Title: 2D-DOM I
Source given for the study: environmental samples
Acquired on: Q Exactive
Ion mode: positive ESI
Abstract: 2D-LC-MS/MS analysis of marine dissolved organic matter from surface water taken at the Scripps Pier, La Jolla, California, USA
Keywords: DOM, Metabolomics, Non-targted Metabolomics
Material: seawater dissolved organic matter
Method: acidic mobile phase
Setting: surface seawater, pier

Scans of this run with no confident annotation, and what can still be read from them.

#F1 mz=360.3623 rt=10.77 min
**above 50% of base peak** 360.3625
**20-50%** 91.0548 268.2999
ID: [M]+ of C25H46N: Cetalkonium, CCCCCCCCCCCCCCCC[N+](C)(C)Cc1ccccc1, or an isomer much like it.
Ranked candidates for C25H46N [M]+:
  0.94 Cetalkonium, CCCCCCCCCCCCCCCC[N+](C)(C)Cc1ccccc1
  0.06 not listed

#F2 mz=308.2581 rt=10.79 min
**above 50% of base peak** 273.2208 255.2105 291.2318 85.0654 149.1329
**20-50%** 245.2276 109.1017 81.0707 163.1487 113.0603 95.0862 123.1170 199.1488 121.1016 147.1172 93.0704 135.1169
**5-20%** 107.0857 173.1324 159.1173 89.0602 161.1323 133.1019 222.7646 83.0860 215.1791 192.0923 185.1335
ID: Likely formula C19H30O2 ([M+NH4]+, ion C19H34NO2+).
Ranked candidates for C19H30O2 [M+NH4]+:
  0.15 Androsterone, CC12CCC3C(CCC4CC(O)CCC43C)C1CCC2=O
  0.10 CC12CCC3C(CCC4CCCCC43C)C1CC(=O)OC2
  0.05 3-Hydroxyandrostan-16-one, CC12CCC3C(CCC4CC(O)CCC43C)C1CC(=O)C2
  0.04 18-ethyl-1-oxacyclooctadeca-8,11,14-trien-2-one, CCC1CCC=CCC=CCC=CCCCCCC(=O)O1
  0.66 not listed

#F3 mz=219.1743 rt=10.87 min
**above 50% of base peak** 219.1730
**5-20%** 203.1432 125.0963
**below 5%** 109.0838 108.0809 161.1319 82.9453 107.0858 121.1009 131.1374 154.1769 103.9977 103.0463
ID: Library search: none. Formula candidates: C15H23O+, score 0.74. Small ions: 125.0963 C8H13O+, 121.1009 C9H13+, 107.0858 C8H11+.

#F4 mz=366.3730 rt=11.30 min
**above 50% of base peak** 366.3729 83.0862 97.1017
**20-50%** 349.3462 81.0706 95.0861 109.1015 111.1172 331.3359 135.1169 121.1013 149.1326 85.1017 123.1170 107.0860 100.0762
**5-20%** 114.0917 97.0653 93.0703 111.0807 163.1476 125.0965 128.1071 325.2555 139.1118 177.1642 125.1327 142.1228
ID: Likely formula C24H47NO ([M+H]+, ion C24H48NO+). Likely class: Fatty Acyls.

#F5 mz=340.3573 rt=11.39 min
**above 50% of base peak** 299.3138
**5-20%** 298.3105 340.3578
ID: Likely formula C22H45NO ([M+H]+, ion C22H46NO+). Some main peaks are unassigned, so the spectrum may be mixed.

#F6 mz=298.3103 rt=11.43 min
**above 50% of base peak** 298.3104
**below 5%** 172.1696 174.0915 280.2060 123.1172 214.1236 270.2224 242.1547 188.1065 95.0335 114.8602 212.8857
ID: Composition C19H40NO+; not identified further.

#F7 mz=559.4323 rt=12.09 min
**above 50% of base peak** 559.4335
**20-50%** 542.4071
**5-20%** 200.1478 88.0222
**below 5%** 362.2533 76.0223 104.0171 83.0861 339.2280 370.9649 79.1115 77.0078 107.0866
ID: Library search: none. No confident formula. Neutral losses: NH3 to 542.4071. Small ions: 83.0861 C6H11+.

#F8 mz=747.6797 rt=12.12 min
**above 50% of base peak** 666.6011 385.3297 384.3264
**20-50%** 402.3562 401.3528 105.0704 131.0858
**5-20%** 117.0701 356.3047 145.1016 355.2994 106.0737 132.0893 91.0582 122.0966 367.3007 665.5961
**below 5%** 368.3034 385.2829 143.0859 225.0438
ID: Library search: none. No confident formula. Small ions: 145.1016 C11H13+, 131.0858 C10H11+, 122.0966 C8H12N+, 117.0701 C9H9+, 105.0704 C8H9+.

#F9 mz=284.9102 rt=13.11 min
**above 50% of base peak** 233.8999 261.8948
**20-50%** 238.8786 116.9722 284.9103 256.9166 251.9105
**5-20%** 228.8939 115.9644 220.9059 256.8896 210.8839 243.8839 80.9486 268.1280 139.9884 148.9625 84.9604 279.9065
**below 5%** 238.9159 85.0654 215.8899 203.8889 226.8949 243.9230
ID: Reads as inorganic or metal-containing ion.

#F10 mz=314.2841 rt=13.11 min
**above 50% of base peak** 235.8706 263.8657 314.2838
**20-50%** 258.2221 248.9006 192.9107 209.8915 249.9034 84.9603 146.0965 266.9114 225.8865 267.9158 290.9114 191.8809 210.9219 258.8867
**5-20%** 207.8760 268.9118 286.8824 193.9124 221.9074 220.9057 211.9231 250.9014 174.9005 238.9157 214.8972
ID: Composition C22H36N+; not identified further. This scan alone may not settle the call. Some main peaks are unassigned, so the spectrum may be mixed.

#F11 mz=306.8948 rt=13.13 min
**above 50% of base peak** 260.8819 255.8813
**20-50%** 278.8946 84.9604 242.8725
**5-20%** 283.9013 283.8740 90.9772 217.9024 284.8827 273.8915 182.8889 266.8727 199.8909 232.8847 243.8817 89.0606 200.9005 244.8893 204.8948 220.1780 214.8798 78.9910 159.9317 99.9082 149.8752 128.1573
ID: Reads as inorganic or metal-containing ion.
